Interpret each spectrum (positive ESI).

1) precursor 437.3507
437.352/88.2 precursor
435.199/9.7
422.263/23.7
417.306/8.4
379.679/6.9
379.235/7.1
359.706/6.6
300.262/9.8
299.260/100.0 C18H35O3+
268.265/20.9 C17H34NO+
215.183/6.1
158.093/7.2 C6H12N3O2+
152.150/6.2
116.072/8.2 C5H10NO2+
Assignment: Likely formula C24H44N4O3 ([M+H]+, ion C24H45N4O3+). A better scan would help confirm this. (p = 0.71). It comes off at 7.0 min.

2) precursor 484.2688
484.267/75.0 precursor
482.320/46.9
466.257/49.2 C21H41NO8P+
379.225/29.2 C18H36O6P+
312.255/16.9 C18H34NO3+
300.271/32.7
299.261/99.6 C18H35O3+
279.236/20.0 C18H31O2+
225.234/17.3
184.074/100.0 C5H15NO4P+
173.132/19.6 C13H17+
173.025/31.9
109.101/22.7 C8H13+
98.983/18.5 H4O4P+
Assignment: Best ion formula, uncertain: C21H43NO9P+. (p = 0.53). It comes off at 7.0 min.

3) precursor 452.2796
452.281/95.1 precursor
449.298/11.5
436.282/10.5
435.302/11.5
434.269/16.4 C21H41NO6P+
413.254/12.1
338.217/11.8
311.258/100.0 C19H35O3+
307.279/11.8
299.261/13.0 C18H35O3+
193.128/13.0
150.134/14.2
123.123/12.1
104.109/19.2 C5H14NO+
Assignment: Best ion formula, uncertain: C21H43NO7P+. Class: Glycerophospholipids. (p = 0.74). It comes off at 7.0 min.

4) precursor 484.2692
484.263/39.2 precursor
482.323/45.9
481.323/20.4
466.270/22.6
431.238/19.6 C18H40O9P+
299.257/100.0 C18H35O3+
279.238/30.2
260.053/17.9
251.172/16.6
188.072/21.7 C11H10NO2+
184.077/73.6 C12H10NO+
175.115/16.2
106.050/22.6 C3H8NO3+
88.040/28.9 C3H6NO2+
Assignment: A weak lead: LPS 15:0, C21H42NO9P, [M+H]+. A better scan would help confirm this. (p = 0.69). It comes off at 7.0 min.

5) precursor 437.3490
437.348/97.1 precursor
435.274/10.9
435.209/10.9
422.270/21.6
417.143/7.6
379.232/7.6
378.303/7.8 C23H40NO3+
332.293/8.2
321.211/8.8
304.983/9.0
300.261/14.0
299.258/100.0 C18H35O3+
244.172/8.0
175.122/11.7 C11H15N2+
Assignment: Likely formula C24H44N4O3 ([M+H]+, ion C24H45N4O3+). A better scan would help confirm this. (p = 0.71). It comes off at 7.0 min.

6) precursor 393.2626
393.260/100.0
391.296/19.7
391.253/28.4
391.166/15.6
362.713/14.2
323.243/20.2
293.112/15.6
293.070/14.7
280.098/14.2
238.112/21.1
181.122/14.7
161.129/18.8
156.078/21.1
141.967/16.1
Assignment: Best ion formula, uncertain: C21H38NaO5+. A better scan would help confirm this. Much of the strong signal is not assigned to this ion. It comes off at 7.1 min.

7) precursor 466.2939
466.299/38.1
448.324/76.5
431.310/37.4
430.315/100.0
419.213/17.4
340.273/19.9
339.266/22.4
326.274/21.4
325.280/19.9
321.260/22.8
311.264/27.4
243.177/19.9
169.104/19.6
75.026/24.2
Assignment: Ion formula C22H45NO7P+; adduct and structure open. A better scan would help confirm this. It comes off at 7.1 min.

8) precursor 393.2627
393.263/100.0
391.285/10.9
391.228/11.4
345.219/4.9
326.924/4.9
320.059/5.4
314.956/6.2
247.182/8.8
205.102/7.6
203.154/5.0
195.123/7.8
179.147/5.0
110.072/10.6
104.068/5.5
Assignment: Best ion formula, uncertain: C21H38NaO5+. A better scan would help confirm this. It comes off at 7.1 min.

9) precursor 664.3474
664.347/100.0 precursor
646.333/20.2 C31H53NO11P+
646.288/10.1
629.507/9.5
628.341/18.8
581.318/10.9
580.294/24.5 C26H47NO11P+
361.276/26.6 C23H37O3+
339.298/11.3
337.276/10.3 C21H37O3+
307.272/11.7
294.078/10.5 C17H12NO4+
203.187/10.1
188.095/34.2 C8H14NO4+
Assignment: Best ion formula, uncertain: C31H55NO12P+. A better scan would help confirm this. (p = 0.69). It comes off at 7.1 min.

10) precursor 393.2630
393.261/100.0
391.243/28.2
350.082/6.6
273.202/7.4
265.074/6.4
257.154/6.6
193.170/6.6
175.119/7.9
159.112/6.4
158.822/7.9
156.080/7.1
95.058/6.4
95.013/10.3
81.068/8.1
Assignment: Best ion formula, uncertain: C21H38NaO5+. A better scan would help confirm this. It comes off at 7.1 min.

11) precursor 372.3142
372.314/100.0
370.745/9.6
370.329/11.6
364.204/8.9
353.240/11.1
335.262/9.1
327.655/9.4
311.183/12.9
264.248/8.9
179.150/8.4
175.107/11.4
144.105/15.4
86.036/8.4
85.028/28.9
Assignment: Ion formula C21H42NO4+; adduct and structure open. A better scan would help confirm this. It comes off at 7.1 min.

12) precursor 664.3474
664.347/100.0 precursor
646.333/29.7 C31H53NO11P+
628.328/18.8 C31H51NO10P+
580.303/38.3 C30H47NO8P+
562.299/19.1
362.281/21.1 C19H41NO3P+
361.283/91.8
361.237/22.3 C22H33O4+
339.285/20.7
337.269/20.3
188.094/41.8 C8H14NO4+
170.081/27.7 C8H12NO3+
152.074/24.6
122.059/16.4 C7H8NO+
Assignment: Best ion formula, uncertain: C31H55NO12P+. A better scan would help confirm this. (p = 0.66). It comes off at 7.1 min.

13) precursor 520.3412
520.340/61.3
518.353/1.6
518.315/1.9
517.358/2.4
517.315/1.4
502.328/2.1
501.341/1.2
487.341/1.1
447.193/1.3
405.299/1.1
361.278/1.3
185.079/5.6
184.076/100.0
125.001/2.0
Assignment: Likely formula C26H50NO7P ([M+H]+, ion C26H51NO7P+). (p = 0.97). It comes off at 7.1 min.

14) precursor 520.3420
520.342/75.4 precursor
518.362/2.5
517.348/2.0
504.282/1.9
502.322/2.2
445.199/2.0
337.278/4.1
258.119/2.2
186.077/2.2
185.080/2.3
184.076/100.0
125.001/9.4 C2H6O4P+
88.040/2.1
86.097/3.3
Assignment: Likely formula C26H50NO7P ([M+H]+, ion C26H51NO7P+). Class: Glycerophospholipids. (p = 0.93). It comes off at 7.2 min.

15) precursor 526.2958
526.297/33.8 precursor
524.286/30.8
437.368/8.3
437.310/9.6
387.276/8.9
386.283/40.5
385.278/100.0 C25H37O3+
247.221/8.1
229.157/12.3
216.068/9.8 C12H10NO3+
184.072/8.9 C5H15NO4P+
145.098/10.2
140.069/11.2
91.054/18.7 C7H7+
Assignment: Best ion formula, uncertain: C27H45NO7P+. Class: Glycerophospholipids. (p = 0.87). It comes off at 7.2 min.

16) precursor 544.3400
544.342/47.3 precursor
542.322/6.7
526.335/3.2
381.253/2.0
361.275/2.0
340.178/1.7
337.273/1.7
185.079/14.0
184.076/100.0
184.038/3.4
166.060/2.1
125.002/9.4 C2H6O4P+
119.086/2.7
86.094/2.1
Assignment: A weak lead: LPC 20:4, C28H50NO7P, [M+H]+. (p = 0.51). It comes off at 7.2 min.

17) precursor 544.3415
544.340/69.6 precursor
542.322/4.0
528.275/1.1
526.326/1.3
498.486/1.4
433.327/1.1
361.271/2.9
185.079/7.5
184.075/100.0
133.103/1.3
127.004/1.1
125.001/7.4 C2H6O4P+
88.038/1.2
86.096/2.7
Assignment: A weak lead: LPC 20:4, C28H50NO7P, [M+H]+. (p = 0.53). It comes off at 7.2 min.

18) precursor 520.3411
520.340/52.5 precursor
518.337/3.9
517.325/5.5
502.327/3.9
501.315/2.7
485.321/1.9
447.170/1.8
337.276/6.0 C21H37O3+
260.175/2.2
214.143/2.3
185.081/4.0
184.075/100.0
125.001/5.6 C2H6O4P+
86.096/2.8
Assignment: Likely formula C26H50NO7P ([M+H]+, ion C26H51NO7P+). Class: Glycerophospholipids. (p = 0.92). It comes off at 7.2 min.

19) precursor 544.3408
544.341/77.9 precursor
542.321/4.0
528.270/1.6
527.331/1.1
526.328/2.3
507.503/1.6
441.233/1.6
361.279/5.7
203.181/1.3
185.076/4.9
184.075/100.0
125.001/1.9
106.051/4.3 C3H8NO3+
88.040/1.3
Assignment: A weak lead: LPC 20:4, C28H50NO7P, [M+H]+. (p = 0.52). It comes off at 7.2 min.

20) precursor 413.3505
413.350/100.0 precursor
411.261/2.3
397.328/2.6
396.323/3.5 C22H42N3O3+
354.302/3.6 C21H40NO3+
352.274/2.3
347.275/2.4
339.229/2.5
329.252/2.8 C16H33N4O3+
175.123/12.8 C11H15N2+
158.093/16.2 C6H12N3O2+
157.110/2.8 C6H13N4O+
116.071/10.2 C5H10NO2+
112.090/3.6
Assignment: [M+H]+ of C22H44N4O3; probably C16:0 N-Acyl Arginine, CCCCCCCCCCCCCCCC(=O)NC(CCCN=C(N)N)C(=O)O or a near isomer. Class: Carboxylic acids and derivatives. (p = 0.74). It comes off at 7.2 min.
Chance of each structure for C22H44N4O3 [M+H]+: C16:0 N-Acyl Arginine, CCCCCCCCCCCCCCCC(=O)NC(CCCN=C(N)N)C(=O)O (34%); not listed (66%)

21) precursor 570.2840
570.292/41.5
568.344/47.6
567.348/12.0
504.301/8.5
386.277/26.4
385.272/33.2
307.273/8.3
293.230/9.0 C22H29+
184.075/100.0
155.011/10.6 C3H8O5P+
121.103/12.5 C9H13+
106.050/20.3 C3H8NO3+
88.039/24.8 C3H6NO2+
79.055/9.2 C6H7+
Assignment: A weak lead: LPS 22:6, C28H44NO9P, [M+H]+. A better scan would help confirm this. (p = 0.63). It comes off at 7.2 min.

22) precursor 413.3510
413.351/100.0 precursor
411.295/2.5
396.325/3.2 C22H42N3O3+
354.301/3.3 C21H40NO3+
353.323/2.7
337.212/2.1
329.282/1.9 C18H37N2O3+
329.247/2.1
184.085/2.6
175.149/2.1 C13H19+
175.121/12.7 C6H15N4O2+
158.094/14.1 C6H12N3O2+
116.072/3.8 C5H10NO2+
112.090/2.7
Assignment: [M+H]+ of C22H44N4O3; probably C16:0 N-Acyl Arginine, CCCCCCCCCCCCCCCC(=O)NC(CCCN=C(N)N)C(=O)O or a near isomer. Class: Carboxylic acids and derivatives. (p = 0.74). It comes off at 7.2 min.
Chance of each structure for C22H44N4O3 [M+H]+: C16:0 N-Acyl Arginine, CCCCCCCCCCCCCCCC(=O)NC(CCCN=C(N)N)C(=O)O (45%); CCCCCCCCCCCC(=O)NC(CCCN=C(N)N)C(=O)OCC(C)C (4%); CCCCCCCCCCCC(=O)NC(CCCN=C(N)N)C(=O)OC(C)CC (4%); CCCCCCCCCCCCCCC(=O)NC(CCCN=C(N)N)C(=O)OC (4%); not listed (43%)

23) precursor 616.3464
616.348/100.0 precursor
598.330/8.8
580.321/8.3 C27H51NO10P+
566.740/7.5
533.301/9.8
314.302/7.0
313.275/51.6 C19H37O3+
287.075/15.7
286.072/54.5
283.281/8.3
243.027/8.0
207.005/8.8 C6H8O6P+
188.095/25.3
127.038/7.5
Assignment: Likely formula C27H54NO12P ([M+H]+, ion C27H55NO12P+). A better scan would help confirm this. (p = 0.73). It comes off at 7.2 min.

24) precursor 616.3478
616.347/100.0 precursor
599.329/7.5
598.334/23.9 C27H53NO11P+
580.322/20.8 C27H51NO10P+
533.299/10.6
532.309/18.9
514.301/11.2
314.276/11.8
313.277/56.0
294.077/8.6
286.073/32.4
206.100/8.2
188.096/29.0
152.071/12.0 C8H10NO2+
Assignment: Best ion formula, uncertain: C27H55NO12P+. (p = 0.57). It comes off at 7.2 min.
Chance of each structure for C27H54NO12P [M+H]+: CCCCCCCCCCCCCCCC(=O)OCC(O)COP(=O)(O)OCCNCC1(O)OCC(O)C(O)C1O (15%); CCCCCCCCCCCCCCCC(=O)OC(CO)COP(=O)(O)OCCNCC1(O)OCC(O)C(O)C1O (8%); not listed (77%)

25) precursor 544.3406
544.340/89.7 precursor
542.324/27.5
505.341/2.9
505.235/3.4
484.251/7.6
483.249/16.9
337.270/4.7
185.077/6.2
184.076/100.0
166.065/3.4
146.984/4.1 C4H4O4P+
125.000/7.1 C2H6O4P+
104.107/24.5 C5H14NO+
86.096/3.6
Assignment: Likely the lipid LPC 20:4 (C28H50NO7P, [M+H]+). (p = 0.71). It comes off at 7.3 min.

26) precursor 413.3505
413.350/100.0 precursor
411.239/7.6
396.328/8.2 C22H42N3O3+
369.688/6.4
354.306/15.1 C21H40NO3+
175.123/10.9 C11H15N2+
158.094/13.2
145.105/5.8
133.064/11.6 C9H9O+
130.105/13.0
130.085/7.9
116.070/12.9
115.087/8.8 C5H11N2O+
81.070/7.6 C6H9+
Assignment: Tentatively C16:0 N-Acyl Arginine, CCCCCCCCCCCCCCCC(=O)NC(CCCN=C(N)N)C(=O)O or a related isomer (C22H44N4O3, [M+H]+). A better scan would help confirm this. (p = 0.69). It comes off at 7.3 min.
Chance of each structure for C22H44N4O3 [M+H]+: C16:0 N-Acyl Arginine, CCCCCCCCCCCCCCCC(=O)NC(CCCN=C(N)N)C(=O)O (40%); CCCCCCCCCCCC(=O)NC(CCCN=C(N)N)C(=O)OCC(C)C (3%); CCCCCCCCCCCC(=O)NC(CCCN=C(N)N)C(=O)OC(C)CC (3%); CCCCCCCCCCCCCCC(=O)NC(CCCN=C(N)N)C(=O)OC (3%); not listed (51%)

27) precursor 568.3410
568.341/100.0 precursor
566.325/38.1
565.399/2.6
550.330/3.5 C30H49NO6P+
508.250/5.5
507.250/27.0
385.274/5.5
185.079/3.6
184.075/82.6
146.982/4.4
125.001/6.3 C2H6O4P+
105.113/4.5
104.107/43.6 C5H14NO+
86.097/4.2 C5H12N+
Assignment: Likely the lipid LPC 22:6 (C30H50NO7P, [M+H]+). (p = 0.84). It comes off at 7.3 min.

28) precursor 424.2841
424.283/100.0 precursor
422.337/4.0
406.269/4.6 C20H41NO5P+
381.253/3.1
379.214/3.0
350.244/5.8 C17H37NO4P+
270.281/8.6 C17H36NO+
270.259/3.9
252.271/36.5 C17H34N+
209.151/2.7
198.057/4.4
135.122/4.6
118.924/2.6
109.103/4.2 C8H13+
Assignment: Best ion formula, uncertain: C20H43NO6P+. (p = 0.55). It comes off at 7.3 min.

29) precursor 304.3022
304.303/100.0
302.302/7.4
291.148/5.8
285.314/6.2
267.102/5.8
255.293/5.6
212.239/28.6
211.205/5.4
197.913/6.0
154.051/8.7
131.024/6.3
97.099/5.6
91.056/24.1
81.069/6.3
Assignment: Tentatively Benzododecinium, CCCCCCCCCCCC[N+](C)(C)Cc1ccccc1 or a related isomer (C21H38N, [M]+). It comes off at 7.3 min.

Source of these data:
Organism or sample type: Mus musculus
Mass spectrometer: maXis
Preparation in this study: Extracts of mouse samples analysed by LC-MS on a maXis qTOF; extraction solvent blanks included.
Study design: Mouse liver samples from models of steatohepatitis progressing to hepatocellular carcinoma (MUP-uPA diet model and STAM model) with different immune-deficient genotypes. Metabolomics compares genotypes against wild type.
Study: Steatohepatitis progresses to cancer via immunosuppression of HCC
